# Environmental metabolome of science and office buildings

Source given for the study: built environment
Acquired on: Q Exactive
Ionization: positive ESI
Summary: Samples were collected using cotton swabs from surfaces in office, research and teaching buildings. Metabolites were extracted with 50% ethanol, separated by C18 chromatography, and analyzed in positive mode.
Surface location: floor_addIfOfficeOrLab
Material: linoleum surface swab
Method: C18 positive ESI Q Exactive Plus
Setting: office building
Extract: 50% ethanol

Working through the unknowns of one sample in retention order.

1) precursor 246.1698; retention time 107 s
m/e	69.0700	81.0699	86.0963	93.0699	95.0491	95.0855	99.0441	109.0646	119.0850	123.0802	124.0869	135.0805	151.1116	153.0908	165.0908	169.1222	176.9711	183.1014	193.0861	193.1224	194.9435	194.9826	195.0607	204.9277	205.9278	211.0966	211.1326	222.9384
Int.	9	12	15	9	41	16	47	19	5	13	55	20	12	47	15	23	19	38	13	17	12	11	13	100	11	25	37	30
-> Ion C12H24NO4+, likely [M+NH4]+ of C12H20O4; structure open. (p = 0.96).
Peaks: 69.0700 = C5H9+; 81.0699 = C6H9+; 93.0699 = C7H9+; 95.0491 = C6H7O+; 95.0855 = C7H11+; 99.0441 = C5H7O2+; 109.0646 = C7H9O+; 119.0850 = C9H11+; 123.0802 = C8H11O+; 135.0805 = C9H11O+; 151.1116 = C10H15O+; 153.0908 = C9H13O2+; 165.0908 = C10H13O2+; 169.1222 = C10H17O2+; 183.1014 = C10H15O3+; 193.1224 = C12H17O2+; 211.1326 = C12H19O3+

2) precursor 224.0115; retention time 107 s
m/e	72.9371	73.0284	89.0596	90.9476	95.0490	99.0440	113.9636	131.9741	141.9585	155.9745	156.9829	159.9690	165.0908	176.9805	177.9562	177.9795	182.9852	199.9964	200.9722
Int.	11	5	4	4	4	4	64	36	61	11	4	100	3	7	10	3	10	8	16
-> Reads as iron adduct ion (FeC7H10N3O2+). (p = 0.86)

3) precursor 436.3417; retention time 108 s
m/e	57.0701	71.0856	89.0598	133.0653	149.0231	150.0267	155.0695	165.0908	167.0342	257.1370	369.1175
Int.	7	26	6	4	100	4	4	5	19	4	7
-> Ion C26H46NO4+, likely [M+NH4]+ of C26H42O4; structure open. Likely class: Benzene and substituted derivatives. (p = 0.91).
Peaks: 57.0701 = C4H9+; 71.0856 = C5H11+; 149.0231 = C8H5O3+; 155.0695 = C8H11O3+; 165.0908 = C10H13O2+; 167.0342 = C8H7O4+
Structure candidates for C26H42O4 [M+NH4]+, most likely first: 0.11 Dinonyl phthalate, CCCCCCCCCOC(=O)c1ccccc1C(=O)OCCCCCCCCC; 0.05 Octyl decyl phthalate, CCCCCCCCCCOC(=O)c1ccccc1C(=O)OCCCCCCCC; 0.04 1-O-heptyl 2-O-undecyl benzene-1,2-dicarboxylate, CCCCCCCCCCCOC(=O)c1ccccc1C(=O)OCCCCCCC; 0.03 bis(2-ethylheptyl) benzene-1,2-dicarboxylate, CCCCCC(CC)COC(=O)c1ccccc1C(=O)OCC(CC)CCCCC; 0.77 none of these

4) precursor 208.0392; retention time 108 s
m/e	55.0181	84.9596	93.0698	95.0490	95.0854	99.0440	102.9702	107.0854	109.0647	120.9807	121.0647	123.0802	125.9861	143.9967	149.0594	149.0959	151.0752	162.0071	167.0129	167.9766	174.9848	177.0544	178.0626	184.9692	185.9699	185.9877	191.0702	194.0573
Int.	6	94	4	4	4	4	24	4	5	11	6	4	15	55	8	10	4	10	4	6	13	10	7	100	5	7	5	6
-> By mass alone: 55.0181 C3H3O+. Formula: undetermined. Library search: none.

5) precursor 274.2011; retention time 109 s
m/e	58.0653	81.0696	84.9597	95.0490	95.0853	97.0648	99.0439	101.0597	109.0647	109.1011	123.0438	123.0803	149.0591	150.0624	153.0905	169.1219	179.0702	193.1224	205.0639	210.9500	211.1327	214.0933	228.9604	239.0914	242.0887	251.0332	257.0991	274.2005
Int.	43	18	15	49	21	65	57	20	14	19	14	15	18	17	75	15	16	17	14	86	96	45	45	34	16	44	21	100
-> Ion formula probably C14H28NO4+.

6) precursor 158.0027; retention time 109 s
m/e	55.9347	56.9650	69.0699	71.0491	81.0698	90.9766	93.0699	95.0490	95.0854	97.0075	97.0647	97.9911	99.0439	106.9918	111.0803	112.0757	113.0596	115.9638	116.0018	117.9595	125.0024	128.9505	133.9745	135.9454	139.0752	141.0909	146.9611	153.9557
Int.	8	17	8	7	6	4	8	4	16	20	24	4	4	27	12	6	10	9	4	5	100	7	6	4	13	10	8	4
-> Formula: undetermined. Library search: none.

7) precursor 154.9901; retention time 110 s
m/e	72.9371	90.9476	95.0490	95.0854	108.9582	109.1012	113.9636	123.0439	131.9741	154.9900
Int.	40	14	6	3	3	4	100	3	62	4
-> Reads as inorganic or metal-containing ion. (p = 0.80)

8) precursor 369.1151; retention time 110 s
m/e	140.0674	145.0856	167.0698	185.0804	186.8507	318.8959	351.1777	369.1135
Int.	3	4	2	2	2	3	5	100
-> Ion formula probably C15H22NaO9+. This scan alone may not settle the call.

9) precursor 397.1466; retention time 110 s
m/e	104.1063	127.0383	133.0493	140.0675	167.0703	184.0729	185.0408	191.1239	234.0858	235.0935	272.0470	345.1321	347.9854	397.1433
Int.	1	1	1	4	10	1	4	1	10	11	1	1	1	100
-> Precursor loses C6H10O5 to 235.0935. By mass alone: 167.0703 C9H11O3+, 133.0493 C5H9O4+, 127.0383 C6H7O3+. Formula: undetermined. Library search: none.

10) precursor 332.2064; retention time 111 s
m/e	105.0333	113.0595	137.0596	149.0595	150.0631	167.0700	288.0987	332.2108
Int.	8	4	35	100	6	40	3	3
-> Ion C16H30NO6+, likely [M+NH4]+ of C16H26O6; structure open. This scan alone may not settle the call. (p = 0.72).
Peaks: 105.0333 = C7H5O+; 113.0595 = C6H9O2+; 137.0596 = C8H9O2+; 149.0595 = C9H9O2+; 167.0700 = C9H11O3+

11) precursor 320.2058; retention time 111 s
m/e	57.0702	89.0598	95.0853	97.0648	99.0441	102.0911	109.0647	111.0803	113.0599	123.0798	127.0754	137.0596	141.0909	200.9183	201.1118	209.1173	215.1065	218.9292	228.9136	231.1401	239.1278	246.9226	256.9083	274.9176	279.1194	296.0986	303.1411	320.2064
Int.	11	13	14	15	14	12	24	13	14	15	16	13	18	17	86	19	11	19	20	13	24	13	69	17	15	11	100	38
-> Ion formula probably C15H30NO6+. This scan alone may not settle the call.

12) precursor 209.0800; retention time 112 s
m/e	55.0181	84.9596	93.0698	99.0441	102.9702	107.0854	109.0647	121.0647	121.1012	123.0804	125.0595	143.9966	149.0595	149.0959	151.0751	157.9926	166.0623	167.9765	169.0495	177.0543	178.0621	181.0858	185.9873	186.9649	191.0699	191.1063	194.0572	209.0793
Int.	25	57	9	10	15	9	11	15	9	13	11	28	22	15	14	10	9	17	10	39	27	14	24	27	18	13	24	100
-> Ion formula probably C11H13O4+. This scan alone may not settle the call. (p = 0.79).
Peaks: 55.0181 = C3H3O+; 93.0698 = C7H9+; 99.0441 = C5H7O2+; 107.0854 = C8H11+; 109.0647 = C7H9O+; 121.0647 = C8H9O+; 121.1012 = C9H13+; 123.0804 = C8H11O+; 125.0595 = C7H9O2+; 149.0595 = C9H9O2+; 151.0751 = C9H11O2+; 166.0623 = C9H10O3+•; 169.0495 = C8H9O4+; 177.0543 = C10H9O3+; 178.0621 = C10H10O3+•; 181.0858 = C10H13O3+; 191.0699 = C11H11O3+; 194.0572 = C10H10O4+•; 209.0793 = C11H13O4+ precursor
Structure candidates for C11H12O4 [M+H]+, most likely first: 0.30 Sinapaldehyde, COc1cc(C=CC=O)cc(OC)c1O; 0.70 none of these

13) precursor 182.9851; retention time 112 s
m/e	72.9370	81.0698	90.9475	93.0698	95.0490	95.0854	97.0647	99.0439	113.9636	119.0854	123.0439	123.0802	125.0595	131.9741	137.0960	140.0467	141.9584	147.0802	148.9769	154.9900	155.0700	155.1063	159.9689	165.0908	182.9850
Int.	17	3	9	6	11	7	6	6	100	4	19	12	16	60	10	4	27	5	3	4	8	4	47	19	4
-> Reads as iron adduct ion (FeC5H7N2O2+). This scan alone may not settle the call. (p = 0.92)

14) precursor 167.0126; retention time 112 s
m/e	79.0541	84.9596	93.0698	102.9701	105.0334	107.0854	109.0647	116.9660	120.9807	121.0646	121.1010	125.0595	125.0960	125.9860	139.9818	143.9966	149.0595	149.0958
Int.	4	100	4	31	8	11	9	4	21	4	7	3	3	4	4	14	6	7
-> Reads as inorganic or metal-containing ion. (p = 0.80)

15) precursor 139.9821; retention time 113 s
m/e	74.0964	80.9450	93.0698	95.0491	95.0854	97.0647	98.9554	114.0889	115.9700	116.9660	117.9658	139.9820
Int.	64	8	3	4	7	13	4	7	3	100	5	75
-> Reads as inorganic or metal-containing ion. This scan alone may not settle the call. (p = 0.78)

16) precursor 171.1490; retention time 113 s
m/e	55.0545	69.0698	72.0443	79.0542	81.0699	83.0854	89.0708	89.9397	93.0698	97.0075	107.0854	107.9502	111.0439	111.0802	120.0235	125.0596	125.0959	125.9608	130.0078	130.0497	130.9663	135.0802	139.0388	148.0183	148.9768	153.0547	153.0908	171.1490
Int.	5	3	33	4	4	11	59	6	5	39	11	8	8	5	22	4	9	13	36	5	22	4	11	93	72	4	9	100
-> Composition C9H19N2O+; not identified further. This scan alone may not settle the call. Some main peaks are unassigned, so the spectrum may be mixed.

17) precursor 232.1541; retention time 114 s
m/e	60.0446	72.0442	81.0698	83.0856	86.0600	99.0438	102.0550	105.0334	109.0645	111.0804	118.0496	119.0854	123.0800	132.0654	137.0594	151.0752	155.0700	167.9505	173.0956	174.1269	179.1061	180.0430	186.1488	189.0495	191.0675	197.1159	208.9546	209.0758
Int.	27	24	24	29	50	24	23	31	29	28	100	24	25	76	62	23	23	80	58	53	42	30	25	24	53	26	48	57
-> Ion formula probably C11H22NO4+. (p = 0.81).
Peaks: 81.0698 = C6H9+; 83.0856 = C6H11+; 99.0438 = C5H7O2+; 105.0334 = C7H5O+; 109.0645 = C7H9O+; 111.0804 = C7H11O+; 119.0854 = C9H11+; 123.0800 = C8H11O+; 137.0594 = C8H9O2+; 151.0752 = C9H11O2+; 155.0700 = C8H11O3+; 179.1061 = C11H15O2+; 186.1488 = C10H20NO2+

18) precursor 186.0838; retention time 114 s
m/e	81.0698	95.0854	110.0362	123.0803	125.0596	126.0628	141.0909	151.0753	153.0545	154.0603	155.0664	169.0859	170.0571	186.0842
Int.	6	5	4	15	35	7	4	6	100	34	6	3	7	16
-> Likely 3,4,5-Trimethoxyphenol, COc1cc(O)cc(OC)c1OC or a close isomer (C9H12O4, [M+H]+). Likely class: Phenols. The selected precursor is its M+1 isotope peak. (p = 0.73)

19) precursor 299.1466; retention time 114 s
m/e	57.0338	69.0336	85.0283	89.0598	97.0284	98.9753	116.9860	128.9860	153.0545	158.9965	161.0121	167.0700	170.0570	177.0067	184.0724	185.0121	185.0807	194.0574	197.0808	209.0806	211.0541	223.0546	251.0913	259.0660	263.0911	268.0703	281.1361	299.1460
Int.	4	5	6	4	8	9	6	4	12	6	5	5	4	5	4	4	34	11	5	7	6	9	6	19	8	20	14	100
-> Ion formula probably C13H24NaO6+.
